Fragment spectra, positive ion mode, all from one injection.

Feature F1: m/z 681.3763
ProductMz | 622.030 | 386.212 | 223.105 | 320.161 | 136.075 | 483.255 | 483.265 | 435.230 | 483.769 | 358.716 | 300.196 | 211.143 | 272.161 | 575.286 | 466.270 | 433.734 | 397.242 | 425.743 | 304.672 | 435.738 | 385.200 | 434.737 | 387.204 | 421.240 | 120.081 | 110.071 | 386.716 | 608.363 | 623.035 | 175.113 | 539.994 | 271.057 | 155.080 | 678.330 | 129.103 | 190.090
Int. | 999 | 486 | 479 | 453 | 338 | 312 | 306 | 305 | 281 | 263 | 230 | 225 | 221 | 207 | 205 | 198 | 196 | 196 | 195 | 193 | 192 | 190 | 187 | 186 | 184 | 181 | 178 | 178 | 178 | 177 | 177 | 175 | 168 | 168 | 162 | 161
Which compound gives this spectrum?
By mass alone: 129.103 C6H13N2O+, 120.081 C8H10N+. Observed at 4.0 min.

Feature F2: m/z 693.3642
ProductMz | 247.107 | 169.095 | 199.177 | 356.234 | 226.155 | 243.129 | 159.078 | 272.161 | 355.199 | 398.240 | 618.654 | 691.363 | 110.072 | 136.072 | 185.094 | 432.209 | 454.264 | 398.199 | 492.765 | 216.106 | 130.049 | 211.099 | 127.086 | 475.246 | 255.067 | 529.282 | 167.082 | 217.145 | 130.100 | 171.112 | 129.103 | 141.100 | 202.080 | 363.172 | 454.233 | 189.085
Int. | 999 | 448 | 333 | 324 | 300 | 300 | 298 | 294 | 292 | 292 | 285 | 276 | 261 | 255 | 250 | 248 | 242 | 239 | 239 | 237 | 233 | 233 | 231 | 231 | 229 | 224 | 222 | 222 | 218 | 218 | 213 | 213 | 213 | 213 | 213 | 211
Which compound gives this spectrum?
By mass alone: 130.049 C5H8NO3+, 129.103 C6H13N2O+. Observed at 4.2 min.

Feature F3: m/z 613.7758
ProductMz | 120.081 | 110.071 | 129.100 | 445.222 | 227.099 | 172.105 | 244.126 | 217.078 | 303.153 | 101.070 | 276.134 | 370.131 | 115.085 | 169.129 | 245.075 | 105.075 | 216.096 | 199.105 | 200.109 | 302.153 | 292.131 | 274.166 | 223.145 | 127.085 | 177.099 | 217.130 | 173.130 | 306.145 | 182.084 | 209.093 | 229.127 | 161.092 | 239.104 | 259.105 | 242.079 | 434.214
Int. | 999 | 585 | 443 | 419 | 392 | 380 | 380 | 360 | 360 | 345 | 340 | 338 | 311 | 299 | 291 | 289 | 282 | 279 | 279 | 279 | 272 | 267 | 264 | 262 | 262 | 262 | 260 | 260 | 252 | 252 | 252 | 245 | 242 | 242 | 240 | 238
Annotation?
By mass alone: 120.081 C8H10N+, 101.070 C4H9N2O+. Observed at 3.5 min.

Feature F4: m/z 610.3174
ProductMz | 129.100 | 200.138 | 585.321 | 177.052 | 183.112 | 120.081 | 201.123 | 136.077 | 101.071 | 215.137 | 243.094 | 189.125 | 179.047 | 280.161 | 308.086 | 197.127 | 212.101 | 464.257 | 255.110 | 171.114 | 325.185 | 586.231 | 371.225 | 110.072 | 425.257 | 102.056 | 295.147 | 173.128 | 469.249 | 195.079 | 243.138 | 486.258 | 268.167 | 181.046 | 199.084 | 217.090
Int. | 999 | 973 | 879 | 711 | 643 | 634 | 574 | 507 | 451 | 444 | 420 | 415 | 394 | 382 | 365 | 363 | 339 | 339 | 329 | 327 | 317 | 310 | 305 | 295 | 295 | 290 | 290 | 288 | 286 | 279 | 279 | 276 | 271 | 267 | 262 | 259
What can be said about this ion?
Mass differences fit C6H10O4 to 464.257. By mass alone: 120.081 C8H10N+, 101.071 C4H9N2O+. Observed at 4.1 min.

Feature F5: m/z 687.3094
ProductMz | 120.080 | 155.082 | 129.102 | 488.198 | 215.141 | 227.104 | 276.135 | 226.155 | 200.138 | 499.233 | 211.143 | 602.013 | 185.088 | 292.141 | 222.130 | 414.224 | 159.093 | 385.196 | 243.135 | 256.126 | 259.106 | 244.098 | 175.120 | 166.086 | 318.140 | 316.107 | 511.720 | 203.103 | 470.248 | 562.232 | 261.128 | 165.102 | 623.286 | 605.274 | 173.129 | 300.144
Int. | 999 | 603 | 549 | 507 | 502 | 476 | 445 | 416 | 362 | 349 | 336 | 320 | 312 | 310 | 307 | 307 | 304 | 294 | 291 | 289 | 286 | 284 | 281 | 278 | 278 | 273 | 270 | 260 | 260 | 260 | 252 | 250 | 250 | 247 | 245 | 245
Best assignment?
Not annotated. Observed at 4.4 min.

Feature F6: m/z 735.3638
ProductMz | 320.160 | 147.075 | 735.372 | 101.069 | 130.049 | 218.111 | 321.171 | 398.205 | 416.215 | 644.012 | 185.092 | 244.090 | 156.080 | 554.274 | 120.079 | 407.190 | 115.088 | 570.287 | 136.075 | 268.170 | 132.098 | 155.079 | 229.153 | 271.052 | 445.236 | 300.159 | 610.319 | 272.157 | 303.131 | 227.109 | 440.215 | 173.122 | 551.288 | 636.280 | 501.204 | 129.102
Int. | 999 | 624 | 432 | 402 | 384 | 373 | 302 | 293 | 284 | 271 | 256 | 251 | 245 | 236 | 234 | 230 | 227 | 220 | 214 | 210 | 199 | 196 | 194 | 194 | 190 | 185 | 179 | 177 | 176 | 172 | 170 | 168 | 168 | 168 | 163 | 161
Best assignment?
By mass alone: 156.080 C11H10N+, 147.075 C5H11N2O3+. Observed at 4.0 min.

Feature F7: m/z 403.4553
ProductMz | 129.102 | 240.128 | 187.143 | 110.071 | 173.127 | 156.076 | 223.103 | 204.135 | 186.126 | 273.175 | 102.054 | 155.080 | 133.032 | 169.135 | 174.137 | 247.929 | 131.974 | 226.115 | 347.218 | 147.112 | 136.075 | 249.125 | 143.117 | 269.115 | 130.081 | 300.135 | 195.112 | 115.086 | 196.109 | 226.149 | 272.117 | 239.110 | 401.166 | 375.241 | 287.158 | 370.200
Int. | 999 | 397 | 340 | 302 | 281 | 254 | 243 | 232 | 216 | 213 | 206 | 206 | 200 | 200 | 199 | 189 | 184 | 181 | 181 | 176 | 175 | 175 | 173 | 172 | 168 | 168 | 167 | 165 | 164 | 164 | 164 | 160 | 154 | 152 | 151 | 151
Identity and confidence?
By mass alone: 115.086 C5H11N2O+, 102.054 C4H8NO2+. Observed at 3.7 min.

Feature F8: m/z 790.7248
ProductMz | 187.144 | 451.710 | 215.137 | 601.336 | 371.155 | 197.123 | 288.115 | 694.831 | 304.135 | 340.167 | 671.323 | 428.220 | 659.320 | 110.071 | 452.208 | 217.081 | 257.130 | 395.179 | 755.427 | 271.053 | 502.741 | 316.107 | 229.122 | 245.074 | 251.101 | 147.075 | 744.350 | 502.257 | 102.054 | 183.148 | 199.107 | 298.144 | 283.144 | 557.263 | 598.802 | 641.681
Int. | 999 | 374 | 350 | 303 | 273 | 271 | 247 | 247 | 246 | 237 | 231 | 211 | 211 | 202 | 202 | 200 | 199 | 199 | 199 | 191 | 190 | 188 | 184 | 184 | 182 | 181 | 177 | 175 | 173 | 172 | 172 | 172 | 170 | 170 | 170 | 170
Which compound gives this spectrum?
By mass alone: 147.075 C5H11N2O3+, 102.054 C4H8NO2+. Observed at 4.0 min.

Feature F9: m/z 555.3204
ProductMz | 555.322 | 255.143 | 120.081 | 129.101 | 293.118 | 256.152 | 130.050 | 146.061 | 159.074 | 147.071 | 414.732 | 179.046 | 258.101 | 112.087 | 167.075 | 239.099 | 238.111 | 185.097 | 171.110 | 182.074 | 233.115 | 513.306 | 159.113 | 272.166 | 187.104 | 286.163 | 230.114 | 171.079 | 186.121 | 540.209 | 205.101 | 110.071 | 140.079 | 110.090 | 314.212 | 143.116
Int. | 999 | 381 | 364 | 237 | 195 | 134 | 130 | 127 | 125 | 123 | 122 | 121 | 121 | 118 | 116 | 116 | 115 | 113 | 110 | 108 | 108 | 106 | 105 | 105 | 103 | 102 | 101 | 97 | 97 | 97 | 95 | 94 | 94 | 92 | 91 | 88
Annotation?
Mass differences fit C2H2O to 513.306. By mass alone: 130.050 C5H8NO3+, 120.081 C8H10N+. Observed at 3.0 min.

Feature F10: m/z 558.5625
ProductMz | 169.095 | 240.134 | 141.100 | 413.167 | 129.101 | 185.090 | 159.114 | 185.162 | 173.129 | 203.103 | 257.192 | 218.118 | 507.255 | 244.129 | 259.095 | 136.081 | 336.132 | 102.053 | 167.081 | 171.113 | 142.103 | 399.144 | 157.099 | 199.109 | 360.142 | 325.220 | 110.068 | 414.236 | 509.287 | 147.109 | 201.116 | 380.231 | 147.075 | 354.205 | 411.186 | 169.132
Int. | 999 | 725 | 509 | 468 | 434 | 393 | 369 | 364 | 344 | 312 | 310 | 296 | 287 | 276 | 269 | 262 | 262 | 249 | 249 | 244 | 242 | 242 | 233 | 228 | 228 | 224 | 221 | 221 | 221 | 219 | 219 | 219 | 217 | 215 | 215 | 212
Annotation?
By mass alone: 147.075 C5H11N2O3+, 102.053 C4H8NO2+. Observed at 3.1 min.

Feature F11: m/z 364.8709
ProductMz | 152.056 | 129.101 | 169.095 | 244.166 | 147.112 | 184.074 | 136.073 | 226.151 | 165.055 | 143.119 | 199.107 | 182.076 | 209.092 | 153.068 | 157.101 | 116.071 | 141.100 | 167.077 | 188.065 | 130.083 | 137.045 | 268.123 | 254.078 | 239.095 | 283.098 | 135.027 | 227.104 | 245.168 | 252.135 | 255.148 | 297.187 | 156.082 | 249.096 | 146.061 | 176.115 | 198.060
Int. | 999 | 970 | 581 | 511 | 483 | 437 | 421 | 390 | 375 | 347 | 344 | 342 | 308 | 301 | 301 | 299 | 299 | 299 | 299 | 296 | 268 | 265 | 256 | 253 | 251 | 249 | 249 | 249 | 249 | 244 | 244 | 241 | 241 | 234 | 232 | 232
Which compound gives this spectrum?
By mass alone: 157.101 C12H13+, 116.071 C5H10NO2+. Observed at 0.5 min.

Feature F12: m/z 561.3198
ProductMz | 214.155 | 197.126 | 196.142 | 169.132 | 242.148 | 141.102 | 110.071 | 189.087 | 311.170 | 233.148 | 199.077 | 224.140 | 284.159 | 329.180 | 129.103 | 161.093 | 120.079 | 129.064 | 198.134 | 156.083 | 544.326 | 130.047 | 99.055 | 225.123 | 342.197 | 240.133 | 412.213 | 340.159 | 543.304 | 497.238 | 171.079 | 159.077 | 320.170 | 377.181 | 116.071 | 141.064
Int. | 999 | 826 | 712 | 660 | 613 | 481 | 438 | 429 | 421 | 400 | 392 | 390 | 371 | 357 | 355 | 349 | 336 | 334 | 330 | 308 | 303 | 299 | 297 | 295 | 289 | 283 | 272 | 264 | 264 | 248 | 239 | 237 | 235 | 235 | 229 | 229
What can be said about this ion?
By mass alone: 129.103 C6H13N2O+, 116.071 C5H10NO2+, 99.055 C4H7N2O+. Observed at 3.4 min.

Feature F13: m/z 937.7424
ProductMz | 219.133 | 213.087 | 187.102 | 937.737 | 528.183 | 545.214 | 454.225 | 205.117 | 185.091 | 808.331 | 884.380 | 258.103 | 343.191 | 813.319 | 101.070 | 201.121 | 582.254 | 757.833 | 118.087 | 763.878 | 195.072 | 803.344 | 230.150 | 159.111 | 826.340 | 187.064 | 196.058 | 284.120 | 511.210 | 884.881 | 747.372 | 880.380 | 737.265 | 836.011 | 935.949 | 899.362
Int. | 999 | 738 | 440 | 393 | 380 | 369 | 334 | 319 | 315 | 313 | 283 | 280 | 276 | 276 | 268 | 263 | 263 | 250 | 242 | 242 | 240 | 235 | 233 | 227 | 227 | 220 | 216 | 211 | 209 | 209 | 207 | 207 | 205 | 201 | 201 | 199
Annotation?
By mass alone: 118.087 C5H12NO2+, 101.070 C4H9N2O+. Observed at 3.6 min.

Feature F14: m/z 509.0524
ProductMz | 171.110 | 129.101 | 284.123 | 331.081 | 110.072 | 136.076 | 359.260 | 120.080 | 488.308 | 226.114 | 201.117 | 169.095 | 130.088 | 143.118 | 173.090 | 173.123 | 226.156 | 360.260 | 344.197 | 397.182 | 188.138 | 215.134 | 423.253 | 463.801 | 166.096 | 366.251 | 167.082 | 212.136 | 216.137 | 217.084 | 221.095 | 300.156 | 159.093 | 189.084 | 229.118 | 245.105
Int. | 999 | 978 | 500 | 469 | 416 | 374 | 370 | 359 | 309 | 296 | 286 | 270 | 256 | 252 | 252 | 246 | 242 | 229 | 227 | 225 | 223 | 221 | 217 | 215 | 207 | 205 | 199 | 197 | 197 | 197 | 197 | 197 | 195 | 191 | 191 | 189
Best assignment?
By mass alone: 136.076 C8H10NO+, 120.080 C8H10N+. Observed at 4.5 min.

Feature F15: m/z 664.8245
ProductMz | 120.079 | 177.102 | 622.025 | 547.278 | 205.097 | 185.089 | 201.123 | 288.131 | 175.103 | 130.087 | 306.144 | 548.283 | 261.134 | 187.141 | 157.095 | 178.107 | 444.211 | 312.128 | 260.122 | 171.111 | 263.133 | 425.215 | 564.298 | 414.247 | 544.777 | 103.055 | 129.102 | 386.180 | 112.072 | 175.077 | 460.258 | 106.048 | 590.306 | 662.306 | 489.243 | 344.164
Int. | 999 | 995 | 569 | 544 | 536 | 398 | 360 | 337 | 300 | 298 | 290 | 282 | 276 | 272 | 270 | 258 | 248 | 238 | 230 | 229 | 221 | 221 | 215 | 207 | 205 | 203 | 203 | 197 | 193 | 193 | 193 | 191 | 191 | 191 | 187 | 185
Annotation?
By mass alone: 130.087 C6H12NO2+, 103.055 C8H7+. Observed at 4.9 min.

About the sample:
Sample origin: Mus musculus
MS platform: maXis
Preparation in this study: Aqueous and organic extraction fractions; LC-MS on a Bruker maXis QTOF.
Sample: extract: aqueous
Title: Mouse dataset
Tags: Mouse
Accession: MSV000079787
